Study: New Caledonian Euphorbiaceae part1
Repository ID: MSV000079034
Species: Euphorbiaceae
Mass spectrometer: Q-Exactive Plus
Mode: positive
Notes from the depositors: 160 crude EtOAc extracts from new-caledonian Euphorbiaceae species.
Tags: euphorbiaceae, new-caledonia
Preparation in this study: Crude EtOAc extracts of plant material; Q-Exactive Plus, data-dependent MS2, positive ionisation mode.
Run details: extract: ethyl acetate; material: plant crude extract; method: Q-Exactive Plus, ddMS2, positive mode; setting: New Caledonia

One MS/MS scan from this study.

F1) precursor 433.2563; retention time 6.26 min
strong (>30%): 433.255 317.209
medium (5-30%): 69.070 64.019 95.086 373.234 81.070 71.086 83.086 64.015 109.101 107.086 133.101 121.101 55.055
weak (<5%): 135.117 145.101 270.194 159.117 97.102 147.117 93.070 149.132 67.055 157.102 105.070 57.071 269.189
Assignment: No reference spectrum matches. No confident formula. By mass alone: 157.102 C12H13+, 149.132 C11H17+, 109.101 C8H13+, 107.086 C8H11+, 105.070 C8H9+, 97.102 C7H13+, 95.086 C7H11+, 93.070 C7H9+, 83.086 C6H11+, 81.070 C6H9+, 71.086 C5H11+, 69.070 C5H9+, 67.055 C5H7+, 64.019 C4H2N+, 57.071 C4H9+, 55.055 C4H7+.
